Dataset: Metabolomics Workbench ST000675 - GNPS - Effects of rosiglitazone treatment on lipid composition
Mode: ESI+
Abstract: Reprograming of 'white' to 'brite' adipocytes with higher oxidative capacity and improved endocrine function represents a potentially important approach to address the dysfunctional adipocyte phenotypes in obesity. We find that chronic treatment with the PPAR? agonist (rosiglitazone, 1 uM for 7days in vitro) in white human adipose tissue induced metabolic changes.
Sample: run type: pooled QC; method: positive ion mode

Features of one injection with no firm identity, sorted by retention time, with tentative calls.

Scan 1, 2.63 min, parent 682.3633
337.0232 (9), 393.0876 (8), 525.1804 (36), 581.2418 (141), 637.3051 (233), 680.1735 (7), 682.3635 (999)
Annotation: Losses from the precursor: C2H7N to 637.3051. Tentative formulas, best first: C35H56NO10S+, score 0.19. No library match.

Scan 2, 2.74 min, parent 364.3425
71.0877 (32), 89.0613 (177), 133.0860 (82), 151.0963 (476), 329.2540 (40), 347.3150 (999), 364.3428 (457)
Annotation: Fragment formulas: 347.3150 C20H43O4+, 151.0963 C6H15O4+. Likely 2-[2-(2-tetradecoxyethoxy)ethoxy]ethanol, CCCCCCCCCCCCCCOCCOCCOCCO or a close isomer (C20H42O4, [M+NH4]+). (p = 0.70).
Candidates for C20H42O4 [M+NH4]+, with the chance of each: 2-[2-(2-tetradecoxyethoxy)ethoxy]ethanol, CCCCCCCCCCCCCCOCCOCCOCCO (0.70); other (0.30)

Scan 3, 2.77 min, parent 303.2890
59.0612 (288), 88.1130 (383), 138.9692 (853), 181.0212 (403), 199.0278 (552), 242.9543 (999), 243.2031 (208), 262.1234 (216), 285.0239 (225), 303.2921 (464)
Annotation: Small ions: 88.1130 C5H14N+, 59.0612 C2H7N2+. Formula: undetermined. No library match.

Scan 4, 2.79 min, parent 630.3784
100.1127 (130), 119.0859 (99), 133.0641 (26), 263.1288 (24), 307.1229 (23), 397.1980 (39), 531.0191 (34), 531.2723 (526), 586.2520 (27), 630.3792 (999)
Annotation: Small ions: 119.0859 C9H11+, 100.1127 C6H14N+. Tentative formulas, best first: C32H57NO9P+, score 0.25. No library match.

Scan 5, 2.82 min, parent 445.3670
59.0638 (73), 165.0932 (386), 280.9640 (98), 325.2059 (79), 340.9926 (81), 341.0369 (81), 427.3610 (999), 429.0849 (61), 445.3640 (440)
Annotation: Tentative composition C29H49O3+. The call may need more than this one scan.

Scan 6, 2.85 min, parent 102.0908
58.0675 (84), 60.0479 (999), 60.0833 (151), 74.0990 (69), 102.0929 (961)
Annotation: Tentative composition C5H12NO+.

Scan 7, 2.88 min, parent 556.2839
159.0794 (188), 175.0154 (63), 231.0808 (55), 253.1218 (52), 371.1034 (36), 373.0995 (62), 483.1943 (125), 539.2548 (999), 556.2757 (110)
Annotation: Formula: undetermined. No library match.

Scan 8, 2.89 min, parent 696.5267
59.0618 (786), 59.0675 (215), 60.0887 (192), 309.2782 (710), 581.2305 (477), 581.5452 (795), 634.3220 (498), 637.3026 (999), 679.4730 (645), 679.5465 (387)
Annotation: The ion is C36H74NO11+. A better scan would help confirm this.

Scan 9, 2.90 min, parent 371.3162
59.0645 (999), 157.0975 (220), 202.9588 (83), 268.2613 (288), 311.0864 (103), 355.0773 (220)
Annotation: Likely siloxane background ion. A better scan would help confirm this. (p = 0.93)

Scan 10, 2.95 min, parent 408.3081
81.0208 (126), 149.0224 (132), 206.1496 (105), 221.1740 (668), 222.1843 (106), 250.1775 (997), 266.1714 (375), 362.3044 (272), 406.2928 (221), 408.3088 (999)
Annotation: Losses from the precursor: CH2O2 to 362.3044. Tentative composition C22H43NNaO4+. This ion alone may not settle the call. (p = 0.83)

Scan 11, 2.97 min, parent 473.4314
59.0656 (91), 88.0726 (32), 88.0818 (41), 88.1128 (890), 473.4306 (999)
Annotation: Small ions: 88.1128 C5H14N+. Tentative formulas, best first: C27H57N2O4+, score 0.29. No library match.

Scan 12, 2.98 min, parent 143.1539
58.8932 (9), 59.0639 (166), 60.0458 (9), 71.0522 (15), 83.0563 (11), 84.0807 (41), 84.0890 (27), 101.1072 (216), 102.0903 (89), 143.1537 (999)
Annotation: Losses from the precursor: C3H6 to 101.1072, C3H9N to 84.0807. Peaks explained: 101.1072 C5H13N2+, 84.0807 C5H10N+. C8H19N2+; most likely C8H18N2 as [M+H]+. No structure assigned.

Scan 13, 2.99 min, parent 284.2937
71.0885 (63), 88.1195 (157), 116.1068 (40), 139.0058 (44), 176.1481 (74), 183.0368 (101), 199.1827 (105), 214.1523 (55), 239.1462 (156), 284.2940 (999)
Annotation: Tentative composition C18H38NO+. A better scan would help confirm this.

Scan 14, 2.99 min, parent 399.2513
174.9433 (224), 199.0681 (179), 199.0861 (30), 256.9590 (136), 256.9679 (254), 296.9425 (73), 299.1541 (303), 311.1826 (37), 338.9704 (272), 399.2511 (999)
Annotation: Tentative composition C18H40O7P+.

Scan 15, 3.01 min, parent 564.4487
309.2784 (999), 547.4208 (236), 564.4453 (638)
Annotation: Losses from the precursor: NH3 to 547.4208. Fragments: 547.4208 C30H59O8+, 309.2784 C20H37O2+. Likely CCCCCCCCC=CCCCCCCCC(=O)OCCOCCOCCOCCOCCOCCO or a close isomer (C30H58O8, [M+NH4]+). (p = 0.73).
Candidates for C30H58O8 [M+NH4]+, with the chance of each: CCCCCCCCC=CCCCCCCCC(=O)OCCOCCOCCOCCOCCOCCO (0.73); other (0.27)

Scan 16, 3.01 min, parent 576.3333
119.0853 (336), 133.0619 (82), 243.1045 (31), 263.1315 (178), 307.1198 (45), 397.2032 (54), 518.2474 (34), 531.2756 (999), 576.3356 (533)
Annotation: Losses from the precursor: C2H7N to 531.2756. Small ions: 119.0853 C9H11+. Formula: undetermined. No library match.

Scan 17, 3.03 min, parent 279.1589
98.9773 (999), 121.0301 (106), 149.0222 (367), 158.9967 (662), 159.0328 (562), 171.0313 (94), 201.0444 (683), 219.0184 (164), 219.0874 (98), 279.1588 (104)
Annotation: Probably not a sample metabolite as such: calcium adduct ion, CaC10H27N2O4+. (p = 0.73)

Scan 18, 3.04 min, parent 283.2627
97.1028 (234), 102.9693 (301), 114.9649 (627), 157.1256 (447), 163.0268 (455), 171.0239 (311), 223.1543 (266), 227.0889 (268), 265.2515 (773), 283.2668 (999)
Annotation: Losses from the precursor: H2O to 265.2515. Formula: undetermined. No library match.

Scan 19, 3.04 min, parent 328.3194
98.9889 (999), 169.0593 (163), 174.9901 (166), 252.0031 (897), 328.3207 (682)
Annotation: Tentative composition C20H42NO2+. A better scan would help confirm this.

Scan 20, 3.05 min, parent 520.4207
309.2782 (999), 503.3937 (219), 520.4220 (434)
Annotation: Losses from the precursor: NH3 to 503.3937. C28H58NO7+; most likely C28H54O7 as [M+NH4]+. No structure assigned. Some main peaks are unassigned, so the spectrum may be mixed.

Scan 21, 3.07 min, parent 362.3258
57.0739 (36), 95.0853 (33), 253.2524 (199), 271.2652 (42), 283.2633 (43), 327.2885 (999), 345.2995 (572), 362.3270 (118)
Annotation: Losses from the precursor: NH3 to 345.2995, H2O + NH3 to 327.2885. Fragment formulas: 345.2995 C20H41O4+, 327.2885 C20H39O3+, 283.2633 C18H35O2+, 271.2652 C17H35O2+, 253.2524 C17H33O+. Likely the lipid MG 17:0 (C20H40O4, [M+NH4]+). (p = 0.83)

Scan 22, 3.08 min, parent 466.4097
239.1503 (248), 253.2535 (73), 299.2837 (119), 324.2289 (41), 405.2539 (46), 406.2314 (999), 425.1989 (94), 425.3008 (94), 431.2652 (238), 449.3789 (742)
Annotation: Tentative composition C25H56NO6+. A better scan would help confirm this.

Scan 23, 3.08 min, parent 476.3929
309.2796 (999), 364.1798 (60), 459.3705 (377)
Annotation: The ion is C26H54NO6+. Some main peaks are unassigned, so the spectrum may be mixed.

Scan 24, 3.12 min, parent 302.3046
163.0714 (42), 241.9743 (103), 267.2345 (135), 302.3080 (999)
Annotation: Tentative composition C18H40NO2+.

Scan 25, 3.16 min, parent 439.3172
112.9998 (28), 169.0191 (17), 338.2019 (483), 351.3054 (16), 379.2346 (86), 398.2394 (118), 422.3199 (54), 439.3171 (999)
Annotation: Tentative composition C22H48O6P+. A better scan would help confirm this.

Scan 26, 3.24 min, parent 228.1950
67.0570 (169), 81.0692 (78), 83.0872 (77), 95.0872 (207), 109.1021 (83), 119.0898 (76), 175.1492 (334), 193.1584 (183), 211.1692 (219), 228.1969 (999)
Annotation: Losses from the precursor: NH3 to 211.1692, H2O + NH3 to 193.1584. The ion is C13H26NO2+. A better scan would help confirm this.

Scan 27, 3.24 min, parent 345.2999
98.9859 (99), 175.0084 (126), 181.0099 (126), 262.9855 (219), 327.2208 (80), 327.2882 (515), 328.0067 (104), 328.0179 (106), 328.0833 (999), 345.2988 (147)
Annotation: The ion is C20H41O4+. A better scan would help confirm this. Some main peaks are unassigned, so the spectrum may be mixed.

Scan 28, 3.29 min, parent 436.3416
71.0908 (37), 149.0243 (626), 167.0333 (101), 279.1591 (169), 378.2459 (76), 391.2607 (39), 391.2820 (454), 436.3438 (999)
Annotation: C26H46NO4+; most likely C26H42O4 as [M+NH4]+. No structure assigned. Class: Benzene and substituted derivatives. A better scan would help confirm this. (p = 0.88)

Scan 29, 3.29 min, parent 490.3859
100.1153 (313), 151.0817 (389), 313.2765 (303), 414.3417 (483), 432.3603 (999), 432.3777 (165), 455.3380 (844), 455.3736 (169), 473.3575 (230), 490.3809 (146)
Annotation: Tentative composition C30H52NO4+. A better scan would help confirm this.

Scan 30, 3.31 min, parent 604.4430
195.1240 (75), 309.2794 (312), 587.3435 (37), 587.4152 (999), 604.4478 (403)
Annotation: Losses from the precursor: NH3 to 587.4152. Formula: undetermined. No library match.

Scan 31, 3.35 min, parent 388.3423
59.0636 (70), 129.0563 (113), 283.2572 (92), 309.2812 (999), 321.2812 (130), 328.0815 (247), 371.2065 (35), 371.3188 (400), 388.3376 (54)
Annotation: Tentatively 2-(2-hydroxyethoxy)ethyl (Z)-octadec-9-enoate, CCCCCCCCC=CCCCCCCCC(=O)OCCOCCO or a related isomer (C22H42O4, [M+NH4]+). A better scan would help confirm this. (p = 0.53).
Candidates for C22H42O4 [M+NH4]+, with the chance of each: 2-(2-hydroxyethoxy)ethyl (Z)-octadec-9-enoate, CCCCCCCCC=CCCCCCCCC(=O)OCCOCCO (0.53); other (0.47)

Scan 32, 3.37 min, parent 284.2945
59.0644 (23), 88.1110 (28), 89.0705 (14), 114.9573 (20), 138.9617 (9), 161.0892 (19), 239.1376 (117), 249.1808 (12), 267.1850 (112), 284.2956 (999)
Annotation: The ion is C18H38NO+. A better scan would help confirm this.

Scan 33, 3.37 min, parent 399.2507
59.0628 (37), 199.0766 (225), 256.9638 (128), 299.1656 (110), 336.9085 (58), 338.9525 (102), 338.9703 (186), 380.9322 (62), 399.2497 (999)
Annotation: Tentative composition C18H40O7P+.

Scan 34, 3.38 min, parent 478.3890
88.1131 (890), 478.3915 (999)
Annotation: Tentative composition C29H52NO4+. (p = 0.72)
